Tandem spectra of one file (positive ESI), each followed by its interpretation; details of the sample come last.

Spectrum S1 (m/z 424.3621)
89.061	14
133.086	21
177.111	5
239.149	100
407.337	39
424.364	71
Likely Laureth-5, CCCCCCCCCCCCOCCOCCOCCOCCOCCO or a close isomer (C22H46O6, [M+NH4]+). Likely class: Organooxygen compounds. Eluted at 104 s.
Possible structures for C22H46O6 [M+NH4]+ (probability): Laureth-5, CCCCCCCCCCCCOCCOCCOCCOCCOCCO (78%) | CCCCCCCCCCC(C)OCCOCCOCCOCCOCCO (4%) | not listed (18%)
Peak assignments: 424.364: C22H50NO6+ precursor | 407.337: C22H47O6+ loss of NH3 | 239.149: C10H23O6+

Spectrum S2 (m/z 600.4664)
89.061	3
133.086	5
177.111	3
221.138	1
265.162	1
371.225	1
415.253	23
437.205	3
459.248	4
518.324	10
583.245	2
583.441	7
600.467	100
[M+NH4]+ of C30H62O10; a weak lead is Polidocanol, CCCCCCCCCCCCOCCOCCOCCOCCOCCOCCOCCOCCOCCO or something close to it. Likely class: Organooxygen compounds. Eluted at 108 s.
Possible structures for C30H62O10 [M+NH4]+ (probability): Polidocanol, CCCCCCCCCCCCOCCOCCOCCOCCOCCOCCOCCOCCOCCO (66%) | CCCCCCCCCCC(C)OCCOCCOCCOCCOCCOCCOCCOCCOCCO (in silico) (3%) | not listed (31%)
Peak assignments: 600.467: C30H66NO10+ precursor | 583.441: C30H63O10+ loss of NH3 | 415.253: C18H39O10+ | 221.138: C10H21O5+ | 133.086: C6H13O3+ | 89.061: C4H9O2+

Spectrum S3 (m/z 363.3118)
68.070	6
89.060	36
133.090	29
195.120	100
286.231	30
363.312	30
Best ion formula, uncertain: C20H43O5+. This scan alone may not settle the call. Eluted at 110 s.

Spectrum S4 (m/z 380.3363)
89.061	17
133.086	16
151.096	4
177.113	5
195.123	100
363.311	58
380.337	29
Likely 3,6,9,12-Tetraoxatetracosan-1-ol, CCCCCCCCCCCCOCCOCCOCCOCCO or a close isomer (C20H42O5, [M+NH4]+). Likely class: Organooxygen compounds. Eluted at 110 s.
Possible structures for C20H42O5 [M+NH4]+ (probability): 3,6,9,12-Tetraoxatetracosan-1-ol, CCCCCCCCCCCCOCCOCCOCCOCCO (79%) | 2-[2-[2-[2-(3-methylundecoxy)ethoxy]ethoxy]ethoxy]ethanol, CCCCCCCCC(C)CCOCCOCCOCCOCCO (4%) | not listed (17%)
Peak assignments: 380.337: C20H46NO5+ precursor | 363.311: C20H43O5+ loss of NH3 | 195.123: C8H19O5+ | 151.096: C6H15O4+

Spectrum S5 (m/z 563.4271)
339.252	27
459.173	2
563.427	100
Best ion formula, uncertain: C32H60NaO6+. This ion alone may not settle the call. Eluted at 110 s.

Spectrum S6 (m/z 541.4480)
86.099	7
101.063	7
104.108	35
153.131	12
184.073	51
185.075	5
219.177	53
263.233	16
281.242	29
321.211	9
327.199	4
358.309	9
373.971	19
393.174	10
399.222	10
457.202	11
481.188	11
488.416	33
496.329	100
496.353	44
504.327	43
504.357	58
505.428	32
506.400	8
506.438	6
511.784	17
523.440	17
Precursor loses H2O to 523.440, 2 H2O to 505.428. Fragments with one fitting formula: 104.108 C5H14NO+. Formula: undetermined. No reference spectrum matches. Eluted at 113 s.

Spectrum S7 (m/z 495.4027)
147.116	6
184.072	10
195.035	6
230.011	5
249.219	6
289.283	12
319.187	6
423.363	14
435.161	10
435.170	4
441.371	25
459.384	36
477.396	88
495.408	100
Best ion formula, uncertain: C30H55O5+. This scan alone may not settle the call. Eluted at 115 s.
Possible structures for C30H54O5 [M+H]+ (probability): CC(C)(O)CCCC(C)(O)C1CCC2(C)C1C(O)CC1C3(C)CCC(O)C(C)(C)C3C(O)CC12C (18%) | not listed (82%)
Peak assignments: 495.408: C30H55O5+ precursor | 477.396: C30H53O4+ loss of H2O | 459.384: C30H51O3+ loss of 2 H2O | 441.371: C30H49O2+ loss of 3 H2O | 423.363: C30H47O+ loss of H8O4

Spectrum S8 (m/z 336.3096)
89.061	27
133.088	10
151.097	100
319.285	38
Likely Triethylene Glycol Monododecyl Ether, CCCCCCCCCCCCOCCOCCOCCO or a close isomer (C18H38O4, [M+NH4]+). Likely class: Organooxygen compounds. Eluted at 117 s.
Possible structures for C18H38O4 [M+NH4]+ (probability): Triethylene Glycol Monododecyl Ether, CCCCCCCCCCCCOCCOCCOCCO (71%) | 2-[2-[2-(10-methylundecoxy)ethoxy]ethoxy]ethanol, CC(C)CCCCCCCCCOCCOCCOCCO (6%) | 2-[2-[2-(3-methylundecoxy)ethoxy]ethoxy]ethanol, CCCCCCCCC(C)CCOCCOCCOCCO (5%) | 2-[2-[2-(9-methylundecoxy)ethoxy]ethoxy]ethanol, CCC(C)CCCCCCCCOCCOCCOCCO (4%) | 2-[2-[2-(5-methylundecoxy)ethoxy]ethoxy]ethanol, CCCCCCC(C)CCCCOCCOCCOCCO (3%) | not listed (11%)
Peak assignments: 319.285: C18H39O4+ loss of NH3 | 151.097: C6H15O4+

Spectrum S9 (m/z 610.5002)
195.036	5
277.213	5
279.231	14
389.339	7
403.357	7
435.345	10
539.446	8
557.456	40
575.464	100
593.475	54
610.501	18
Composition C36H68NO6+; not identified further. This scan alone may not settle the call. Eluted at 119 s.

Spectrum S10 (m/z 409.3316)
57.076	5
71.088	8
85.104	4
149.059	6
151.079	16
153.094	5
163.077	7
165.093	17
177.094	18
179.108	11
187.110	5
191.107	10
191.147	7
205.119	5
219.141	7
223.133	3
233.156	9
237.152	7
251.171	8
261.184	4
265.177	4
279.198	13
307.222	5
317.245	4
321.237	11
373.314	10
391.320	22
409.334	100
Precursor loses 2 H2O to 373.314. Formula: undetermined. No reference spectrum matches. Eluted at 122 s.

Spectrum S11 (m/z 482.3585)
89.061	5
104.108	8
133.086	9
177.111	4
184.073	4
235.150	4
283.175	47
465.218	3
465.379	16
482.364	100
Best ion formula, uncertain: C24H53NO6P+. Eluted at 123 s.

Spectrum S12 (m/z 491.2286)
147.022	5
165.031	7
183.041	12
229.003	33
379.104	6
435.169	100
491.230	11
Best ion formula, uncertain: C23H41O7P2+. Likely class: Benzene and substituted derivatives. Eluted at 123 s.
Peak assignments: 491.230: C23H41O7P2+ precursor | 435.169: C19H33O7P2+ loss of C4H8 | 229.003: C5H11O6P2+ | 165.031: C5H10O4P+ | 147.022: C5H8O3P+

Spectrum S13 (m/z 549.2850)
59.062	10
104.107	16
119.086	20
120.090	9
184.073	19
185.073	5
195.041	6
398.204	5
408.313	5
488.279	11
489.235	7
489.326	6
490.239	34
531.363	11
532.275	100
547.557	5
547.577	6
Fragments with one fitting formula: 119.086 C9H11+, 104.107 C5H14NO+. Formula: undetermined. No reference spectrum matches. Eluted at 126 s.

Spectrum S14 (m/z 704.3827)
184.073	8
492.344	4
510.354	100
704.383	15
Ranked ion formulas (unconfirmed): C34H58NO14+ (86% of fragment height). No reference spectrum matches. Eluted at 127 s.

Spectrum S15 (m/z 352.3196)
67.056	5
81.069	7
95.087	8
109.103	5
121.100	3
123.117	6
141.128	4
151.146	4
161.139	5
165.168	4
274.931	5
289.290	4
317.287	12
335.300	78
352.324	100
Best ion formula, uncertain: C22H42NO2+. This scan alone may not settle the call. Eluted at 127 s.

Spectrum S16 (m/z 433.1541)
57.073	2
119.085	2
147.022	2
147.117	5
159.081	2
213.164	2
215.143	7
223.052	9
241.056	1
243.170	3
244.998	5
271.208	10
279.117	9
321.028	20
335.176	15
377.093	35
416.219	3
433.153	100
Precursor loses C4H8 to 377.093. Fragments with one fitting formula: 147.117 C11H15+. Formula: undetermined. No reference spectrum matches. Eluted at 128 s.

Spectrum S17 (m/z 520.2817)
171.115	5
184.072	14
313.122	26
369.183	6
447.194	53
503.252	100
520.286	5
Ranked ion formulas (unconfirmed): C30H38N3O5+ (80% of fragment height). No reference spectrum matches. Eluted at 128 s.

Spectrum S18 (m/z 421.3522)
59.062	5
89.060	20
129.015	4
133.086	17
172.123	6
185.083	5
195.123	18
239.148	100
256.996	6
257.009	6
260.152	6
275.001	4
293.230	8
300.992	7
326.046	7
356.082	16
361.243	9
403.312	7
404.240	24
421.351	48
Best ion formula, uncertain: C23H49O6+. Eluted at 130 s.
Possible structures for C23H48O6 [M+H]+ (probability): 2-[2-[2-[2-(2-tridecoxyethoxy)ethoxy]ethoxy]ethoxy]ethanol, CCCCCCCCCCCCCOCCOCCOCCOCCOCCO (10%) | CCCCCCCCCC(CCC)OCCOCCOCCOCCOCCO (6%) | not listed (84%)
Peak assignments: 421.351: C23H49O6+ precursor | 239.148: C10H23O6+ | 195.123: C8H19O5+

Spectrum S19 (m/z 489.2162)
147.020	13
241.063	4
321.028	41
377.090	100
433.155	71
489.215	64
Best ion formula, uncertain: C23H39O7P2+. This ion alone may not settle the call. Eluted at 131 s.
Peak assignments: 489.215: C23H39O7P2+ precursor | 433.155: C19H31O7P2+ loss of C4H8 | 377.090: C15H23O7P2+ | 321.028: C11H15O7P2+ | 241.063: C11H14O4P+ | 147.020: C5H8O3P+

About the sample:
Organism or sample type: Homo sapiens
Sample: method: positive mode; treatment: before aromatase inhibitor therapy; clinical group: stopped therapy within 6 months due to arthralgia; material: serum; time: baseline
Project: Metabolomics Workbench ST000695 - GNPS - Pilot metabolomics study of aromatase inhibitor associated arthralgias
